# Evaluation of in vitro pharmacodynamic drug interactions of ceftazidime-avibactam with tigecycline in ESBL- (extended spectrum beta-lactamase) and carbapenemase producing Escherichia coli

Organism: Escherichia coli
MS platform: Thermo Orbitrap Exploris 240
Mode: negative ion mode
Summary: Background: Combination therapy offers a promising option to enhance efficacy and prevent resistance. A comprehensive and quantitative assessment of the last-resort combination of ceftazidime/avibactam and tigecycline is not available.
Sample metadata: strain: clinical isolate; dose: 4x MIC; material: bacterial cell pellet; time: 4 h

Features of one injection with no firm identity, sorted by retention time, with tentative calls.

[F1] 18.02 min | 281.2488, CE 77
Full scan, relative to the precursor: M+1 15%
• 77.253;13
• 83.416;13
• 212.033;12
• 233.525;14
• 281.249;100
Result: Ion formula C18H33O2-; adduct and structure open. This scan alone may not settle the call.

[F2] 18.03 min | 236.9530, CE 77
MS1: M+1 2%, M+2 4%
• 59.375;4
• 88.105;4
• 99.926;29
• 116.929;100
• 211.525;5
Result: Likely inorganic or metal-containing ion. This scan alone may not settle the call.

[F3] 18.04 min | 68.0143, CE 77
• 50.004;40 <C3N- (loss of H2O)>
• 62.617;4
• 68.014;100 <C3H2NO- (precursor)>
Result: Ion C3H2NO-, likely [M-H]- of C3H3NO; structure open. This scan alone may not settle the call.

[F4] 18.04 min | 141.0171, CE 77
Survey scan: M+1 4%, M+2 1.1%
• 59.014;100 <C2H3O2- (loss of C2H3NaO2)>
Result: Ion formula probably C4H6NaO4-. Another ion of the same compound would help confirm this.

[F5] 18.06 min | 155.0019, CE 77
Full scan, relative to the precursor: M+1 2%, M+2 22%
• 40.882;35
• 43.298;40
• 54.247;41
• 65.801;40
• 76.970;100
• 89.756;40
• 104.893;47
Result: Ion formula probably C3H7O5S-. This scan alone may not settle the call.

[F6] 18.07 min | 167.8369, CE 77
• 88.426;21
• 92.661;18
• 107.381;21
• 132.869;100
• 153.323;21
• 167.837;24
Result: Likely inorganic or metal-containing ion. This scan alone may not settle the call.

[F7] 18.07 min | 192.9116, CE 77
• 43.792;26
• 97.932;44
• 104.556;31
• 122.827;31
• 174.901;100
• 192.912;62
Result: Likely inorganic or metal-containing ion. This scan alone may not settle the call.

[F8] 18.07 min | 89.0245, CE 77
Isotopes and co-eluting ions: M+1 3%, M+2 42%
• 40.169;8
• 43.019;45 <C2H3O- (loss of CH2O2)>
• 53.479;8
• 67.175;9
• 89.025;100 <C3H5O3- (precursor)>
Result: Ion formula C3H5O3-; adduct and structure open. This scan alone may not settle the call.

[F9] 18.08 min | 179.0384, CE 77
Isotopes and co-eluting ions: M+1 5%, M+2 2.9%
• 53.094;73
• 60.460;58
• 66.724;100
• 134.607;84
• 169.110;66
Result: Ion formula probably C6H11O4S-. This scan alone may not settle the call. Some main peaks are unassigned, so the spectrum may be mixed.

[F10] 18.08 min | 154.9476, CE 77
• 59.014;15 <C2H3O2- (loss of O2S2)>
• 76.970;24 <CHO2S- (loss of CH2O2S)>
• 124.745;13
• 140.762;12
• 154.948;100 <C2H3O4S2- (precursor)>
Result: Ion formula probably C2H3O4S2-. This scan alone may not settle the call. The spectrum may be mixed.

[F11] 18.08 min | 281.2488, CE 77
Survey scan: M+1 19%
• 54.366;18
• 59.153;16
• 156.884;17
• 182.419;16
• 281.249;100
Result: Ion formula C18H33O2-; adduct and structure open. This scan alone may not settle the call.

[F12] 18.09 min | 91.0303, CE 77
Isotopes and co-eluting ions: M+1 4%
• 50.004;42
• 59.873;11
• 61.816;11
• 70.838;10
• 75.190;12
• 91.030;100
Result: Ion formula C5H3N2-; adduct and structure open. This scan alone may not settle the call.

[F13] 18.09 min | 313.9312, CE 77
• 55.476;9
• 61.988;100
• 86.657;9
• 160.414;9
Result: Likely inorganic or metal-containing ion. This scan alone may not settle the call.

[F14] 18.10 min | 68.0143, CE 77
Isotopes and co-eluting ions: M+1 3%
• 46.693;9
• 49.972;8
• 50.004;53 <C3N- (loss of H2O)>
• 68.014;100 <C3H2NO- (precursor)>
Result: Ion C3H2NO-, likely [M-H]- of C3H3NO; structure open. This scan alone may not settle the call.

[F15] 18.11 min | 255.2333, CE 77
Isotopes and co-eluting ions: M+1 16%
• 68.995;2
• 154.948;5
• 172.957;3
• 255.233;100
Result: Ion formula C16H31O2-; adduct and structure open.
